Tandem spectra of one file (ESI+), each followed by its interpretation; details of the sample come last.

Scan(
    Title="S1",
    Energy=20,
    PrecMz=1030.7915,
    peakList={123.1242: 10.1, 166.1256: 22.9, 239.2289: 37.9, 239.2400: 22.8, 240.2408: 11.0, 259.2145: 11.9, 261.2199: (19.0, "C18H29O+"), 267.1844: (23.0, "C15H25NO3+•"), 313.2641: 12.0, 313.2771: (11.3, "C22H35N+•"), 335.2313: 9.9, 335.2616: (100.0, "C24H33N+•"), 336.2584: 37.5, 337.2584: (11.5, "C17H37O6+"), 383.2837: (32.2, "C25H37NO2+•"), 384.2814: (10.9, "C29H36+•"), 401.2971: 30.2, 402.2779: (12.2, "C28H36NO+"), 402.3029: (16.0, "C25H40NO3+"), 492.3926: (12.2, "C26H54NO7+"), 573.4824: 11.8, 591.5139: (11.8, "C41H67O2+"), 595.4542: (32.0, "C35H63O7+"), 595.4815: 17.8, 613.4609: 29.2, 613.4941: 15.4, 614.4883: (14.7, "C39H66O5+•"), 1030.7958: (47.0, "precursor")}
)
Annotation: Tentative composition C61H108NO11+. This ion alone may not settle the call. It comes off at 6.3 min.

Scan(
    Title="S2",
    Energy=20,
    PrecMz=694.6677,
    peakList={109.1014: 3.1, 123.1157: 3.6, 151.1228: 2.7, 182.1912: 3.7, 233.2329: 5.3, 262.2140: 14.2, 262.2424: 14.8, 262.2603: 10.3, 263.2319: 2.7, 263.2595: 5.7, 280.2408: 8.4, 280.2619: (26.5, "C18H34NO+"), 281.2624: 4.5, 298.2689: 26.1, 298.2877: 3.7, 299.2671: 4.0, 396.4172: 15.9, 396.4388: 3.8, 658.6402: 12.3, 659.6375: (6.1, "C44H83O3+"), 660.7053: 2.9, 676.6138: 12.0, 676.6588: (100.0, "C44H86NO3+"), 677.6660: 43.3, 678.6101: 4.0, 678.6689: 4.0, 678.6966: 3.7, 694.6629: (31.2, "precursor")}
)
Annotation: Tentatively the lipid Cer 44:1;O3 (C44H87NO4, [M+H]+). This scan alone may not settle the call. It comes off at 6.4 min.

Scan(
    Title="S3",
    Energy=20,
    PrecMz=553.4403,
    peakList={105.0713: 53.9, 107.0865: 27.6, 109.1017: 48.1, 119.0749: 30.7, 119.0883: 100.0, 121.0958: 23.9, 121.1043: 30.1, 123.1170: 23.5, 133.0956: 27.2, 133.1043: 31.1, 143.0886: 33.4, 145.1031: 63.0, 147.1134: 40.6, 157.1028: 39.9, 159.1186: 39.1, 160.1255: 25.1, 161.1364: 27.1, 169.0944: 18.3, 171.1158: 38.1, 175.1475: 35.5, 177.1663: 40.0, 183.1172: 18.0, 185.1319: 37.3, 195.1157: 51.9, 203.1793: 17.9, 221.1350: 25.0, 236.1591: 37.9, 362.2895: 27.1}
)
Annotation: Tentative composition C40H57O+. Some main peaks are unassigned, so the spectrum may be mixed. It comes off at 6.4 min.

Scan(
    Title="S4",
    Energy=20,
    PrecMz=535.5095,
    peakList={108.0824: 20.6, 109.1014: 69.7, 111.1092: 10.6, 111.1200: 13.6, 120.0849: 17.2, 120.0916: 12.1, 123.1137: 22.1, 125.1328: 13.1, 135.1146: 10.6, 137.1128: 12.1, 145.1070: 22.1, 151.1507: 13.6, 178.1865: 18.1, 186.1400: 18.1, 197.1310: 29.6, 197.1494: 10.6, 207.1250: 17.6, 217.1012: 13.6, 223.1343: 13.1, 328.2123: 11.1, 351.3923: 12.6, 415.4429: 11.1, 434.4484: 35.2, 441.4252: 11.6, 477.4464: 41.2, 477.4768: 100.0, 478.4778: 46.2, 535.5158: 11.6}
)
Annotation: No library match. No confident formula. Fragments with one fitting formula: 125.1328 C9H17+, 109.1014 C8H13+. It comes off at 6.7 min.

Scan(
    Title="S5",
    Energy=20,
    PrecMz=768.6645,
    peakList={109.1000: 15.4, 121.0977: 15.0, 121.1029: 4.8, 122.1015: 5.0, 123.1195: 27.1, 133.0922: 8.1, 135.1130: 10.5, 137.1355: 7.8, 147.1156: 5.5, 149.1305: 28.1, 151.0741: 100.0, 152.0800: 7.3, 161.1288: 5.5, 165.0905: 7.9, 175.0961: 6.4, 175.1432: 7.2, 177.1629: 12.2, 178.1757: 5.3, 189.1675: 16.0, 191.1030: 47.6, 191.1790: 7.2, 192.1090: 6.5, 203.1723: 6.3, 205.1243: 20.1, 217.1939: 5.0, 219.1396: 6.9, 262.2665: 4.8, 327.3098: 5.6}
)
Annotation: Tentative composition C53H86NO2+. This scan alone may not settle the call. It comes off at 7.1 min.

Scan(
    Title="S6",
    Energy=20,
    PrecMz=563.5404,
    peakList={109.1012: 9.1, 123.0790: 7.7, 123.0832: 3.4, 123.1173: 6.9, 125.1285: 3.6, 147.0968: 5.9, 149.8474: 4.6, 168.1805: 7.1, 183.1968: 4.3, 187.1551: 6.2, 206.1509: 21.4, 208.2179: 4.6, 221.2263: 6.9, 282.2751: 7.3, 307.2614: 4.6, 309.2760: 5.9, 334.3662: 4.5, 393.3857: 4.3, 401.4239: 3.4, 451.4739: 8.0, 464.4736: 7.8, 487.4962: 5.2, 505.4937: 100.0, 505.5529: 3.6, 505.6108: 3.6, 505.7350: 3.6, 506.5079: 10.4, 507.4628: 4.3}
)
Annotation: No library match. No confident formula. Fragments with one fitting formula: 123.1173 C9H15+, 109.1012 C8H13+. It comes off at 7.3 min.

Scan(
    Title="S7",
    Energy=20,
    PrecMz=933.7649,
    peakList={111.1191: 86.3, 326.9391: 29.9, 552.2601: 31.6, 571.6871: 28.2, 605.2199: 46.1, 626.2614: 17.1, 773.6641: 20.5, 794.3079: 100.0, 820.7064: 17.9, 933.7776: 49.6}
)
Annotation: Ion formula C59H101N2O6+; adduct and structure open. This ion alone may not settle the call. Some main peaks are unassigned, so the spectrum may be mixed. It comes off at 7.4 min.

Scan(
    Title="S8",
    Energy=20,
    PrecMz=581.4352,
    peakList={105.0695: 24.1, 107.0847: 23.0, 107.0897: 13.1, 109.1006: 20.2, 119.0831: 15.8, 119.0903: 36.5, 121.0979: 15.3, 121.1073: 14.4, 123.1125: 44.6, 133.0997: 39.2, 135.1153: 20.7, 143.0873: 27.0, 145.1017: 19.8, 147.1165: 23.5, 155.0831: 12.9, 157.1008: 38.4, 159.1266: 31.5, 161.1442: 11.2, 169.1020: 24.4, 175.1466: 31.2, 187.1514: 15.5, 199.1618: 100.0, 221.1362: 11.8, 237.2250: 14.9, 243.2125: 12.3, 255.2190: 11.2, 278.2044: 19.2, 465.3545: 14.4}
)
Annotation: Tentative composition C41H57O2+. This scan alone may not settle the call. Some main peaks are unassigned, so the spectrum may be mixed. It comes off at 7.6 min.

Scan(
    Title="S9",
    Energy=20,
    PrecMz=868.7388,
    peakList={109.1025: 4.5, 121.1007: 8.2, 131.0847: (5.3, "C10H11+"), 135.1172: (5.2, "C10H15+"), 147.1123: 4.8, 173.1351: 4.1, 184.0783: 6.3, 201.1574: 6.2, 261.2144: 11.4, 261.2294: 7.2, 317.2455: (8.4, "C21H33O2+"), 571.4726: (7.1, "C37H63O4+"), 573.4899: (100.0, "C37H65O4+"), 574.4889: 48.1, 575.4789: 5.2, 575.5076: 7.4, 592.2683: 4.4, 593.2759: 4.0, 595.4404: 11.6, 595.4785: (41.7, "C35H65NO6+•"), 596.4709: (25.4, "C38H62NO4+"), 597.4695: 12.0, 598.4830: (4.3, "C38H64NO4+"), 851.6702: 4.2, 851.7191: 14.8, 852.6934: 9.9, 852.7233: (14.1, "C55H96O6+•"), 868.7493: (30.8, "precursor")}
)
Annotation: Ion formula C55H98NO6+; adduct and structure open. Class: Glycerolipids. This scan alone may not settle the call. It comes off at 7.7 min.

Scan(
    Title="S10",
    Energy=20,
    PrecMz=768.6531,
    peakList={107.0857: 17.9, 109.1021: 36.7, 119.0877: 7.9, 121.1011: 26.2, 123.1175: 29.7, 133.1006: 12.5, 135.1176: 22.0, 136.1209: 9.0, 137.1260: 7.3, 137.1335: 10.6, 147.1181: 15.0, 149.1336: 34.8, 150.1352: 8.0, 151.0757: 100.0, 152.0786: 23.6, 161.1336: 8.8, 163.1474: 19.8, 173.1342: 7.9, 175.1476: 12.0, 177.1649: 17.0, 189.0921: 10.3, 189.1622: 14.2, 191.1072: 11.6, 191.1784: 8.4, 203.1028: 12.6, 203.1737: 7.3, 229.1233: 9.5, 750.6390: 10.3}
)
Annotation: Tentative composition C53H84NO2+. The selected precursor is its M+2 isotope peak. It comes off at 7.8 min.

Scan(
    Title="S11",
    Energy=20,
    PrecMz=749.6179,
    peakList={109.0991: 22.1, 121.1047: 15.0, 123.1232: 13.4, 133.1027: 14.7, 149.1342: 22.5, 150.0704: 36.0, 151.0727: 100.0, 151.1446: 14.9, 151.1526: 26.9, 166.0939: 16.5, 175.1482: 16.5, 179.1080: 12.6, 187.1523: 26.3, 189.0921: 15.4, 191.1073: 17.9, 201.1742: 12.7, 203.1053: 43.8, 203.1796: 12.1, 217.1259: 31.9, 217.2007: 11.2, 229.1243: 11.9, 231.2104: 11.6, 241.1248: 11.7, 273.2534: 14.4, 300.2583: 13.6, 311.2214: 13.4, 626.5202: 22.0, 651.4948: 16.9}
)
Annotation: Tentative composition C53H81O2+. This scan alone may not settle the call. It comes off at 7.8 min.

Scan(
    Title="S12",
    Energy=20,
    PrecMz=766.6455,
    peakList={107.0866: (16.6, "C8H11+"), 109.1018: (40.1, "C8H13+"), 119.0863: (7.5, "C9H11+"), 121.1028: 27.5, 123.1177: (29.2, "C9H15+"), 133.1019: (8.8, "C10H13+"), 135.1173: (29.0, "C10H15+"), 137.1331: (19.1, "C10H17+"), 147.1174: (11.3, "C11H15+"), 149.1338: 35.9, 151.0760: (100.0, "C9H11O2+"), 152.0797: 11.0, 161.1335: (14.8, "C12H17+"), 163.1484: (21.6, "C12H19+"), 173.1322: (9.4, "C13H17+"), 175.1484: (14.4, "C13H19+"), 177.1642: (18.2, "C13H21+"), 189.0908: (9.0, "C12H13O2+"), 189.1635: (12.1, "C14H21+"), 191.1069: (18.7, "C12H15O2+"), 201.1628: (7.1, "C15H21+"), 203.1081: 10.0, 203.1803: (11.8, "C15H23+"), 205.1230: (7.3, "C13H17O2+"), 217.1249: 8.1, 217.1969: 9.3, 229.1197: 8.3, 749.6208: (9.4, "C53H81O2+")}
)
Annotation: Likely formula C53H80O2 ([M+NH4]+, ion C53H84NO2+). It comes off at 7.8 min.
Structure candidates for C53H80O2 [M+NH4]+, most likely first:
  Plastoquinone, CC(C)=CCCC(C)=CCCC(C)=CCCC(C)=CCCC(C)=CCCC(C)=CCCC(C)=CCCC(C)=CCCC(C)=CCC1=CC(=O)C(C)=C(C)C1=O, p=46%
  CC(C)=CCCC(C)=CCCC(C)=CCCC(C)=CCCC(C)=CCCC=C(C)CCC(C)=CCCC(C)=CCCC(C)=CCC1=CC(=O)C(C)=C(C)C1=O, p=4%
  none of these, p=50%

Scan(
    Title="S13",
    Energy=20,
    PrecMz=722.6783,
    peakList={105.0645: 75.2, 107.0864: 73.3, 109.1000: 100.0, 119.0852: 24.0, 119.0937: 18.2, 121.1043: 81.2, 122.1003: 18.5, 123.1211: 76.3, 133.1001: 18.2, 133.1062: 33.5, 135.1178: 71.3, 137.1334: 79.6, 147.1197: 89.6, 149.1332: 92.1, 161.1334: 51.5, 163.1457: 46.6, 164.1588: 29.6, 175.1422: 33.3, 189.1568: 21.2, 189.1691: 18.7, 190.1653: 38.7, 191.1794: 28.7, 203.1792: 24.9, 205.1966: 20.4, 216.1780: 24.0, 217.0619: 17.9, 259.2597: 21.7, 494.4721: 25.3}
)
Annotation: Tentative composition C49H88NO2+. Some main peaks are unassigned, so the spectrum may be mixed. It comes off at 8.3 min.

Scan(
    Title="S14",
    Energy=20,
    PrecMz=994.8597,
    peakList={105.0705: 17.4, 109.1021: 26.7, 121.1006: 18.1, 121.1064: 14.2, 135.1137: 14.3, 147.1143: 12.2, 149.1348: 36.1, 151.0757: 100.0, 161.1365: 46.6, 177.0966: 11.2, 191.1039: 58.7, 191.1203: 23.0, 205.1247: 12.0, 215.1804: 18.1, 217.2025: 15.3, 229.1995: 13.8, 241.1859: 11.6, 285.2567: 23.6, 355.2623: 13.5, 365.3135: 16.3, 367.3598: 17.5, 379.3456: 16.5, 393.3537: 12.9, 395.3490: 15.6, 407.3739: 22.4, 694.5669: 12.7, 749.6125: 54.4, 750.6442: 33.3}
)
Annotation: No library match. No confident formula. Fragments with one fitting formula: 109.1021 C8H13+, 105.0705 C8H9+. It comes off at 8.4 min.

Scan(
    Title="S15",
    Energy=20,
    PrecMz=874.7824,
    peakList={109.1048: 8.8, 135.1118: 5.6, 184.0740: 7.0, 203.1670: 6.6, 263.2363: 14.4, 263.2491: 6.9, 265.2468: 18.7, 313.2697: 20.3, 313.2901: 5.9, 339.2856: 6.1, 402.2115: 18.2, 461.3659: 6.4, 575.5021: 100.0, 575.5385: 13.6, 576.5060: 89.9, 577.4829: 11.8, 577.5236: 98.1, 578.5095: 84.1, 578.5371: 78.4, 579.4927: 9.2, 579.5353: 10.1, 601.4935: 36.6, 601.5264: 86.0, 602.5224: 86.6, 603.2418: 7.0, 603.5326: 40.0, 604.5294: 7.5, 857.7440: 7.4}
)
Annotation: Ion formula C55H104NO6+; adduct and structure open. This scan alone may not settle the call. It comes off at 8.5 min.

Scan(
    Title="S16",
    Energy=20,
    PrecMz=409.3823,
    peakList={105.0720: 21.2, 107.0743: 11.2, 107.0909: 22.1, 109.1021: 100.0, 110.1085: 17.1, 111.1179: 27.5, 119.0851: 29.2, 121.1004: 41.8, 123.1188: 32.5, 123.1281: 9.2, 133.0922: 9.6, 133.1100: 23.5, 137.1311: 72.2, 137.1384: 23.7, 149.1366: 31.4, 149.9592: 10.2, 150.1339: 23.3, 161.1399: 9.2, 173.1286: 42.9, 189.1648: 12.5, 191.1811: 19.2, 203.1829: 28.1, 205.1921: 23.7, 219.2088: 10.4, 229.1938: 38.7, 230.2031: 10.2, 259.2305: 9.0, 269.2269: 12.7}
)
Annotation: Tentative composition C30H49+. It comes off at 8.8 min.

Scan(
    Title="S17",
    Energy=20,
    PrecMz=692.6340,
    peakList={107.0837: 4.6, 121.1008: 5.9, 123.1191: 3.9, 125.1376: 3.7, 134.9192: 4.3, 135.1194: 9.3, 147.1113: 7.3, 147.1187: 10.3, 149.1263: 4.4, 149.1375: 3.7, 159.1203: 4.4, 175.1450: 9.9, 176.1418: 22.2, 203.1696: 14.2, 215.1805: (10.7, "C16H23+"), 217.1976: 4.5, 241.2022: 7.5, 243.2097: (11.2, "C18H27+"), 249.2547: 3.7, 257.2187: 3.8, 275.2739: (4.6, "C20H35+"), 285.2553: 7.0, 396.3627: (5.2, "C28H46N+"), 397.3817: (100.0, "C29H49+"), 398.3731: 12.5, 398.3907: (25.6, "C29H50+•"), 399.3836: 10.4, 399.3961: 4.4}
)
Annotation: [M+NH4]+ of C47H78O2; probably SE 29:1/18:3, CCC=CCC=CCC=CCCCCCCCC(=O)OC1CCC2(C)C(=CCC3C2CCC2(C)C(C(C)CCC(CC)C(C)C)CCC32)C1 or a near isomer. Class: Steroids and steroid derivatives. It comes off at 9.0 min.
Structure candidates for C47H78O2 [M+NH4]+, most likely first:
  SE 29:1/18:3, CCC=CCC=CCC=CCCCCCCCC(=O)OC1CCC2(C)C(=CCC3C2CCC2(C)C(C(C)CCC(CC)C(C)C)CCC32)C1, p=19%
  CCCCCC=CCC=CCC=CCCCCC(=O)OC1CCC2(C)C(=CCC3C2CCC2(C)C(C(C)CCC(CC)C(C)C)CCC32)C1, p=15%
  CCC=CCC=CCC=CCCCCCCCCC(=O)OC1CCC2(C)C(=CCC3C2CCC2(C)C(C(C)CCC(C)C(C)C)CCC32)C1, p=12%
  none of these, p=54%

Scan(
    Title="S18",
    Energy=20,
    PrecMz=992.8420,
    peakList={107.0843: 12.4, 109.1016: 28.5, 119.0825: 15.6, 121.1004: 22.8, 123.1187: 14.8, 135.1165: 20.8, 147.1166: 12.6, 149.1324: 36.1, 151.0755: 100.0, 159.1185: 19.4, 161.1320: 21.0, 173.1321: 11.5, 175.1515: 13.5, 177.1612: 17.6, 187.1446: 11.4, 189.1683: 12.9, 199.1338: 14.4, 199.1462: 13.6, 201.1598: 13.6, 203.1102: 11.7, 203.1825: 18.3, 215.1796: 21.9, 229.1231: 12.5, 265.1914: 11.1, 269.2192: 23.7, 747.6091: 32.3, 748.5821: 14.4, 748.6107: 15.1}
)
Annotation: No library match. No confident formula. Fragments with one fitting formula: 173.1321 C13H17+, 161.1320 C12H17+, 149.1324 C11H17+, 147.1166 C11H15+, 135.1165 C10H15+, 109.1016 C8H13+. It comes off at 9.2 min.

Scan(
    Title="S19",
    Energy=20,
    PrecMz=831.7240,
    peakList={125.1311: 3.1, 135.0599: 10.9, 151.0749: (95.9, "C9H11O2+"), 152.0788: 7.7, 159.0801: 3.2, 165.0918: (5.7, "C10H13O2+"), 165.0980: 3.1, 165.1577: 3.7, 175.1100: 3.2, 177.0904: (18.7, "C11H13O2+"), 179.1028: 6.0, 191.1054: (21.2, "C12H15O2+"), 191.1174: 4.3, 192.1103: 3.8, 205.1253: 30.2, 219.1329: 5.3, 233.1569: 3.6, 299.1230: 9.7, 400.3731: 5.1, 415.2705: 3.4, 415.3189: (6.0, "C27H43O3+"), 415.3575: (100.0, "C28H47O2+"), 416.3496: 26.0, 416.3693: 20.4, 418.1354: 3.5, 431.3522: (14.6, "C28H47O3+"), 432.3583: 3.9, 831.7199: (57.3, "precursor")}
)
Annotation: Tentative composition C56H95O4+. This scan alone may not settle the call. It comes off at 9.3 min.

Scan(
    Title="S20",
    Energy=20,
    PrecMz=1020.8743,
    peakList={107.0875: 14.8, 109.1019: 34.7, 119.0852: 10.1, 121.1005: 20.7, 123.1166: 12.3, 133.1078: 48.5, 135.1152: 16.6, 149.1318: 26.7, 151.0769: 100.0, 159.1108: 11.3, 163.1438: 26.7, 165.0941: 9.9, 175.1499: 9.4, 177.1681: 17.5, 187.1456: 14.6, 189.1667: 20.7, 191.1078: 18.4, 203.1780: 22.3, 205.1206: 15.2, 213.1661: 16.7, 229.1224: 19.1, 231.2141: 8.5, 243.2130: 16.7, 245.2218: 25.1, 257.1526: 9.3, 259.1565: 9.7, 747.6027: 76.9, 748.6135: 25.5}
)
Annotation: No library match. No confident formula. Fragments with one fitting formula: 163.1438 C7H19N2O2+, 149.1318 C11H17+, 123.1166 C9H15+, 119.0852 C9H11+, 109.1019 C8H13+. It comes off at 9.7 min.

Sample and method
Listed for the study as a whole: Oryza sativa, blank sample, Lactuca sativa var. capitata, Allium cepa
Instrument: Waters Xevo G2 Q-Tof
Sample: organism: Lactuca sativa var. capitata; cultivar: Gokuwase cisco; growth med: soil (promix and vermiculite)
Project: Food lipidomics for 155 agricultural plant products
